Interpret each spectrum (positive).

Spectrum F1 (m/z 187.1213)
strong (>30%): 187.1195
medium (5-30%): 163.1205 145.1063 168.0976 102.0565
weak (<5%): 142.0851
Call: The ion is C10H16N2Na+. This ion alone may not settle the call. RT = 4.2 min

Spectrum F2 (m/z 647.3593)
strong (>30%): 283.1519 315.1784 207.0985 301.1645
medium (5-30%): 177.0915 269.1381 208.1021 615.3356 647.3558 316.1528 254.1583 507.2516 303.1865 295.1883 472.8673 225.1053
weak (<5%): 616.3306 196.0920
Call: Tentatively COCN(COC)c1nc(NCOCNc2nc(N(COC)COC)nc(N(COC)COC)n2)nc(N(COC)COC)n1 (C24H46N12O9, [M+H]+). Estimated probability 0.54. RT = 4.5 min.
Structure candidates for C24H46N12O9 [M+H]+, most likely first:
  COCN(COC)c1nc(NCOCNc2nc(N(COC)COC)nc(N(COC)COC)n2)nc(N(COC)COC)n1 54%
  not listed 46%

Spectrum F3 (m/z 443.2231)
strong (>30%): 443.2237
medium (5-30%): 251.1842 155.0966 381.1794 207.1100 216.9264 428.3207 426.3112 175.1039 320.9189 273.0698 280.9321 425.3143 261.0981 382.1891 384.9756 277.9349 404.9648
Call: The ion is C16H32N6NaO7+. A better scan would help confirm this. RT = 4.1 min

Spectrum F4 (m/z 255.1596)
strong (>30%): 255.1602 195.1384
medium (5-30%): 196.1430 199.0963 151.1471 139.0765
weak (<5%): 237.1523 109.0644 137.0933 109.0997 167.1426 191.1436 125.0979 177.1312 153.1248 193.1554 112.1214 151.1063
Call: Losses from the precursor: C2H4O2 to 195.1384. Likely formula C14H22O4 ([M+H]+, ion C14H23O4+). A better scan would help confirm this. Estimated probability 0.85. RT = 4.4 min

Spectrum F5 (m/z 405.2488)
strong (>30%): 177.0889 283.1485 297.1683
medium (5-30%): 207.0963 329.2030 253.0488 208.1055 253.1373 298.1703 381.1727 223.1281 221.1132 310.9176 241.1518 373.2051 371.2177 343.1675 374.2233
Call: Best ion formula, uncertain: C16H33N6O6+. A better scan would help confirm this. Estimated probability 0.70. RT = 4.3 min.
Structure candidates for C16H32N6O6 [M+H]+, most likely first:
  CCOCN(COC)c1nc(N(COC)COC)nc(N(COC)COC)n1 24%
  not listed 76%

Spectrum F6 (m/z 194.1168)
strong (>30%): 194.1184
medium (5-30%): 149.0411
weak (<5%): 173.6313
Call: Best ion formula, uncertain: C11H16NO2+. A better scan would help confirm this. RT = 4.3 min

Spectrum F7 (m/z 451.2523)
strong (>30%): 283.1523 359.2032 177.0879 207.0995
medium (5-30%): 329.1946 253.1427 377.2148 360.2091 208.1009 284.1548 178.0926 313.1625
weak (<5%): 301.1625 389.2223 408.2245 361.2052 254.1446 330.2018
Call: Best ion formula, uncertain: C17H35N6O8+. Estimated probability 0.57. RT = 4.2 min.
Structure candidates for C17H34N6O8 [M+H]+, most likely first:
  COCOCN(COC)c1nc(N(COC)COC)nc(N(COC)COCOC)n1 17%
  not listed 83%

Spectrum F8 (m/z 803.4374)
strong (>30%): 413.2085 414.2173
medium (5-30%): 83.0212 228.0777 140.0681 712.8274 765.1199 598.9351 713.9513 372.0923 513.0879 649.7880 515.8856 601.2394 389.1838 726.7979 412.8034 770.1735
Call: Likely Hexa(methoxymethyl)melamine, COCN(COC)c1nc(N(COC)COC)nc(N(COC)COC)n1 (C15H30N6O6, [2M+Na]+). Class: Organonitrogen compounds. This ion alone may not settle the call. Estimated probability 0.89. RT = 3.9 min

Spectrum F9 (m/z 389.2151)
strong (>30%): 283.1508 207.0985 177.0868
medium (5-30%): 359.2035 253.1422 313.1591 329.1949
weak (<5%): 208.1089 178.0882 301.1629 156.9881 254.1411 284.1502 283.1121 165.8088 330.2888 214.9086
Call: Losses from the precursor: CH2O to 359.2035. Likely formula C15H28N6O6 ([M+H]+, ion C15H29N6O6+). Estimated probability 0.74. RT = 4.1 min.
Structure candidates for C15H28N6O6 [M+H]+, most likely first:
  COCN(COC)c1nc(N(COC)COC)nc(N2COC(C)OC2)n1 9%
  COCN(CC=O)c1nc(N(COC)COC)nc(N(COC)COC)n1 6%
  not listed 85%

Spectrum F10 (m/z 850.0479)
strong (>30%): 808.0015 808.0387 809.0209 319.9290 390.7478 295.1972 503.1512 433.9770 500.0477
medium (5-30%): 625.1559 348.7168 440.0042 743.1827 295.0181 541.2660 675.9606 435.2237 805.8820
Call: Losses from the precursor: C2H2O to 808.0387, C3H6 to 808.0015. No confident formula. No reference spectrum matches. RT = 4.1 min

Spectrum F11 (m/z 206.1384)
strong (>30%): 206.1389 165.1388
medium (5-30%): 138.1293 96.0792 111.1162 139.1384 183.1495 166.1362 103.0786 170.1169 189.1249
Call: Losses from the precursor: 2 H2O to 170.1169. Best ion formula, uncertain: C9H20NO4+. A better scan would help confirm this. RT = 4.2 min

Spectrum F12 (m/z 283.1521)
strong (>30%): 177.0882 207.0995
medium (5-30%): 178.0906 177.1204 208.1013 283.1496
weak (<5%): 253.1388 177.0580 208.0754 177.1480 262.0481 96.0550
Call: Best ion formula, uncertain: C11H19N6O3+. May be an in-source fragment. Estimated probability 0.82. RT = 3.9 min

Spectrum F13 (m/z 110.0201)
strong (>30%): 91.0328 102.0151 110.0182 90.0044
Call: Reads as magnesium adduct ion (MgC2H7O2Na+). A better scan would help confirm this. Estimated probability 0.77. RT = 3.9 min

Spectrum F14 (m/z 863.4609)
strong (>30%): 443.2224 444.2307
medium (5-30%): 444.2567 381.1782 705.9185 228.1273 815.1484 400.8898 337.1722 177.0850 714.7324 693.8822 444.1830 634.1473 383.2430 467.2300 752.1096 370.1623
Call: Tentatively COCOCN(COC)c1nc(N(COC)COC)nc(N(COC)COC)n1 (C16H32N6O7, [2M+Na]+). This ion alone may not settle the call. Estimated probability 0.56. RT = 4.1 min

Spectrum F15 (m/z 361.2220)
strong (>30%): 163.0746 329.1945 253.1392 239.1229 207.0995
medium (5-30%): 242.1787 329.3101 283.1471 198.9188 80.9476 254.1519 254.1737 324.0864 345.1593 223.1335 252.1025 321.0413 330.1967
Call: Losses from the precursor: CH4O to 329.1945. Likely formula C14H28N6O5 ([M+H]+, ion C14H29N6O5+). A better scan would help confirm this. Estimated probability 0.76. RT = 3.7 min.
Structure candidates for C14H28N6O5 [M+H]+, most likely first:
  CCN(COC)c1nc(N(CO)COC)nc(N(COC)COC)n1 7%
  COCN(COC)c1nc(N(C)CCO)nc(N(COC)COC)n1 3%
  COCN(C)c1nc(N(CCO)COC)nc(N(COC)COC)n1 3%
  COCN(C)c1nc(N(CCO)COC)nc(N(CCO)COC)n1 3%
  not listed 84%

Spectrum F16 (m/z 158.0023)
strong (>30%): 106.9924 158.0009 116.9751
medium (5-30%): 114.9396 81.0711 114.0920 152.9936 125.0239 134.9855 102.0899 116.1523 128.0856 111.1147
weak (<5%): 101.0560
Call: Likely inorganic or metal-containing ion. A better scan would help confirm this. Estimated probability 0.67. RT = 4.3 min

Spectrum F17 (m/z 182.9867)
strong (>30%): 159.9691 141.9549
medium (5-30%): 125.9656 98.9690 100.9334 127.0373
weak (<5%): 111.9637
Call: Likely inorganic or metal-containing ion. Estimated probability 0.80. RT = 4.3 min

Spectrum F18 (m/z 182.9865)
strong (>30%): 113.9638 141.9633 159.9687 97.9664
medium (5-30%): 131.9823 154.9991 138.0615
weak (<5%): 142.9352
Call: Likely inorganic or metal-containing ion. Estimated probability 0.80. RT = 3.6 min

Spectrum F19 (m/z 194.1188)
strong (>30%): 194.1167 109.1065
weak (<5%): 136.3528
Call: Best ion formula, uncertain: C11H16NO2+. A better scan would help confirm this. RT = 3.6 min

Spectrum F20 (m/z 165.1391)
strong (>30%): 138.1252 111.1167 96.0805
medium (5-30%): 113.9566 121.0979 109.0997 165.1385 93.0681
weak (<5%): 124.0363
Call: Likely formula C10H16N2 ([M+H]+, ion C10H17N2+). A better scan would help confirm this. Estimated probability 0.85. RT = 4.2 min.
Structure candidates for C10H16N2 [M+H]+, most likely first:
  2,5-diisocyano-2,5-dimethylhexane, [C-]#[N+]C(C)(C)CCC(C)(C)[N+]#[C-] 7%
  1,8-diisocyanooctane, [C-]#[N+]CCCCCCCC[N+]#[C-] 3%
  not listed 90%

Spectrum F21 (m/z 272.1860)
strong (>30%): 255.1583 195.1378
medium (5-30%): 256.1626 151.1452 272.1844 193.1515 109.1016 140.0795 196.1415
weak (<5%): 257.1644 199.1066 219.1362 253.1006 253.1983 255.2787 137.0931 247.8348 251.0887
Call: Losses from the precursor: NH3 to 255.1583. Best ion formula, uncertain: C14H26NO4+. A better scan would help confirm this. Estimated probability 0.84. RT = 4.4 min

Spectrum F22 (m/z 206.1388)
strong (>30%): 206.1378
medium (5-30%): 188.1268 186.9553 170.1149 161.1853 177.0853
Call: Losses from the precursor: H2O to 188.1268. Likely formula C9H19NO4 ([M+H]+, ion C9H20NO4+). RT = 3.7 min

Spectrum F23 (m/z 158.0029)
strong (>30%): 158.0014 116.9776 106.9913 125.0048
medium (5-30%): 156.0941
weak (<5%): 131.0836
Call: Likely inorganic or metal-containing ion. A better scan would help confirm this. Estimated probability 0.67. RT = 3.8 min

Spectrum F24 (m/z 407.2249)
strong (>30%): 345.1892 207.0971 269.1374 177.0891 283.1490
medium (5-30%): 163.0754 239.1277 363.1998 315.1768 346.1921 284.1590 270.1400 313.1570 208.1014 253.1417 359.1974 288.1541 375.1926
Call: Best ion formula, uncertain: C15H31N6O7+. Estimated probability 0.63. RT = 3.6 min.
Structure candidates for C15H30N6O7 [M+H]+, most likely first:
  COCOCN(COC)c1nc(N(CO)COC)nc(N(COC)COC)n1 26%
  not listed 74%

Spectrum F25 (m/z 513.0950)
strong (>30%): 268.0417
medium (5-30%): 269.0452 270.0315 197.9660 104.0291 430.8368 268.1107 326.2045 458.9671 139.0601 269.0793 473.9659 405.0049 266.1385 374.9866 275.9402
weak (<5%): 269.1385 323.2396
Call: Tentatively 4-(2-acetamidoethyl)benzenesulfonyl fluoride, CC(=O)NCCc1ccc(S(=O)(=O)F)cc1 (C10H12FNO3S, [2M+Na]+). This ion alone may not settle the call. Estimated probability 0.69. RT = 3.6 min

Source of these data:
Source: Homo sapiens
MS platform: maXis
Clinical group: healthy, caries free
Material: saliva
Dentition stage: Mixed
Method: C18 reverse phase, ESI positive, maXis
Extract: methanol-water (4:1)
Title: Children Saliva
Keywords: Saliva Childhood Caries Health
MassIVE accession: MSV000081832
